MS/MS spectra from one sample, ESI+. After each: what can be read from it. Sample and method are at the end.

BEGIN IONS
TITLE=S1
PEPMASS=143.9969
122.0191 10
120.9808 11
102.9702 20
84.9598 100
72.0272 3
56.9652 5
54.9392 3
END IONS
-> Likely inorganic or metal-containing ion. Retention 2.0 min.

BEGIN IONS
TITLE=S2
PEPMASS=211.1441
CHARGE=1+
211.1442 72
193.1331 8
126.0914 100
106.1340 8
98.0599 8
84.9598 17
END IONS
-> Tentatively 1-[3-(2-oxopyrrolidin-1-yl)propyl]pyrrolidin-2-one, O=C1CCCN1CCCN1CCCC1=O (C11H18N2O2, [M+H]+). Retention 2.0 min.
Possible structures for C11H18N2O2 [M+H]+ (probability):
61% 1-[3-(2-oxopyrrolidin-1-yl)propyl]pyrrolidin-2-one, O=C1CCCN1CCCN1CCCC1=O
39% none of these
Peak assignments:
211.1442 C11H19N2O2+ (precursor)
193.1331 C11H17N2O+ (H2O lost)
126.0914 C7H12NO+ (C4H7NO lost)
98.0599 C5H8NO+

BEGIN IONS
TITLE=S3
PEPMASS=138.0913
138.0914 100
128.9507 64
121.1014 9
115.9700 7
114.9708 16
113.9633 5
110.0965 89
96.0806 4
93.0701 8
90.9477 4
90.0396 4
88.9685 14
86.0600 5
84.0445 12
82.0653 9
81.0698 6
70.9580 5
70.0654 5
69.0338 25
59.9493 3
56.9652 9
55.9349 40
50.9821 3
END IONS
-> Ion formula C8H12NO+; adduct and structure open. Retention 2.3 min.

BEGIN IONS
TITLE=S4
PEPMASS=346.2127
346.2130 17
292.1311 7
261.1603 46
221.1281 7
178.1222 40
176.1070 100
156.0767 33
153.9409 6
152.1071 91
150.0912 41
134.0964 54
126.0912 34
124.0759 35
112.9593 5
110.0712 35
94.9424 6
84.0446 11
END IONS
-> Ion formula C19H28N3O3+; adduct and structure open. This scan alone may not settle the call. Retention 2.4 min.
Peak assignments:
346.2130 C19H28N3O3+ (precursor)
261.1603 C15H21N2O2+ (C4H7NO lost)
221.1281 C12H17N2O2+
178.1222 C11H16NO+
176.1070 C11H14NO+
156.0767 C6H10N3O2+
152.1071 C9H14NO+
150.0912 C9H12NO+
134.0964 C9H12N+
126.0912 C7H12NO+
124.0759 C7H10NO+
110.0712 C5H8N3+
84.0446 C4H6NO+

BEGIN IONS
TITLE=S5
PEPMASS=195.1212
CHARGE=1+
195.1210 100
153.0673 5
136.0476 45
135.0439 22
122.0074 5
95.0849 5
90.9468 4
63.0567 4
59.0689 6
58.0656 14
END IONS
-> Best ion formula, uncertain: C11H16NO2+. The selected precursor is its M+1 isotope peak. Retention 1.8 min.

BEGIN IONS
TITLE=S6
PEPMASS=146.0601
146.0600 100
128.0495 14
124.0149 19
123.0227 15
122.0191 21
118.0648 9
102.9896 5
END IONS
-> Ion formula C9H8NO+; adduct and structure open. Retention 2.3 min.

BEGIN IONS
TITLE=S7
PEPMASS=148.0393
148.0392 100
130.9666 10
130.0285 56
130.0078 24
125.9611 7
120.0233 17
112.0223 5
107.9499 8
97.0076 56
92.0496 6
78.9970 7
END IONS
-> Likely formula C8H5NO2 ([M+H]+, ion C8H6NO2+). Retention 2.0 min.

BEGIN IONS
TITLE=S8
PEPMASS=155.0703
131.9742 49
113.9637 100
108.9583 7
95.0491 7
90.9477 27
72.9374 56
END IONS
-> Ion formula C8H11O3+; adduct and structure open. Much of the strong signal is not assigned to this ion. Retention 2.1 min.

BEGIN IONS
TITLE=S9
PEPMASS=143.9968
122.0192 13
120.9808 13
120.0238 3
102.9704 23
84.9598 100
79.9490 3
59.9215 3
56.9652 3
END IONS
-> Likely inorganic or metal-containing ion. Retention 2.4 min.

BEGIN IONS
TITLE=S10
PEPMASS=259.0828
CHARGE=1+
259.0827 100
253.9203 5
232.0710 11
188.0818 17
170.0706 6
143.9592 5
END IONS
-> Likely formula C12H10N4O3 ([M+H]+, ion C12H11N4O3+). This scan alone may not settle the call. Retention 2.4 min.
Possible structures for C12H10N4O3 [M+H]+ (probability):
9% 8-methoxy-7-methyl-1H-benzo[g]pteridine-2,4-dione, COc1cc2nc3[nH]c(=O)[nH]c(=O)c3nc2cc1C
6% 11-hydroxylumichrome, Cc1cc2nc3[nH]c(=O)[nH]c(=O)c3nc2cc1CO
85% none of these
Peak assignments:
259.0827 C12H11N4O3+ (precursor)
232.0710 C11H10N3O3+ (HCN lost)
188.0818 C10H10N3O+ (C2HNO2 lost)
170.0706 C10H8N3+ (C2H3NO3 lost)

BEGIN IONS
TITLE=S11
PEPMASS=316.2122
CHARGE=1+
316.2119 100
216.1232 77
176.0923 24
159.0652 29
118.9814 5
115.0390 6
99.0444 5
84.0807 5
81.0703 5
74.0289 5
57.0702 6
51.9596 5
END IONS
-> Tentatively COC(=O)CCC(=O)OCCN1C(C)(C)CC(O)CC1(C)C (C16H29NO5, [M+H]+). Retention 1.3 min.
Possible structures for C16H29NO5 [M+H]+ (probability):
64% COC(=O)CCC(=O)OCCN1C(C)(C)CC(O)CC1(C)C
6% C=C(CC(=O)OC)OOCCN1C(C)(C)CC(O)CC1(C)C
3% COC(=O)CCC(=O)OCCN1C(C)(C)CCC(O)C1(C)C
27% none of these
Peak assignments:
316.2119 C16H30NO5+ (precursor)
216.1232 C10H18NO4+
176.0923 C7H14NO4+
159.0652 C7H11O4+
115.0390 C5H7O3+
99.0444 C5H7O2+
84.0807 C5H10N+
81.0703 C6H9+
57.0702 C4H9+

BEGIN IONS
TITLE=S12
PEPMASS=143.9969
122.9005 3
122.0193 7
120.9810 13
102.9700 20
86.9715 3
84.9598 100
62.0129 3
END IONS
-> Likely inorganic or metal-containing ion. Retention 1.6 min.

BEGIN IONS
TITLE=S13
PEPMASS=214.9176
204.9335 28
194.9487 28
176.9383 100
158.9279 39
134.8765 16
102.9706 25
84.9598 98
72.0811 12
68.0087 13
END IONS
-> Likely inorganic or metal-containing ion. Retention 2.1 min.

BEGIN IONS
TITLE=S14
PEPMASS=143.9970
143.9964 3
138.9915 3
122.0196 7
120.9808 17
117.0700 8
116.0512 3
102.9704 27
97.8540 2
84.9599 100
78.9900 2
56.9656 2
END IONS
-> Likely inorganic or metal-containing ion. Retention 1.2 min.

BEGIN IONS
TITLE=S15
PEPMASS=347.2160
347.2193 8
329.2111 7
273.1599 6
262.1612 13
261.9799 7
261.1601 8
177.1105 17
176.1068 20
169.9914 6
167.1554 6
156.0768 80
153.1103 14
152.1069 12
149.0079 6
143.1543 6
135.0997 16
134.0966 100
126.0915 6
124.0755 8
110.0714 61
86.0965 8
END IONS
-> Best ion formula, uncertain: C19H28N3O3+. The selected precursor is its M+1 isotope peak. Retention 2.5 min.

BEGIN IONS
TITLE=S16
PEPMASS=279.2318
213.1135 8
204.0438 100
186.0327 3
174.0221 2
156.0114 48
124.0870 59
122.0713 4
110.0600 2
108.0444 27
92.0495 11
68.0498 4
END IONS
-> Ion formula C18H31O2+; adduct and structure open. This scan alone may not settle the call. Much of the strong signal is not assigned to this ion. Retention 2.3 min.

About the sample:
Source given for the study: environmental samples
Instrument: Q Exactive
Sample: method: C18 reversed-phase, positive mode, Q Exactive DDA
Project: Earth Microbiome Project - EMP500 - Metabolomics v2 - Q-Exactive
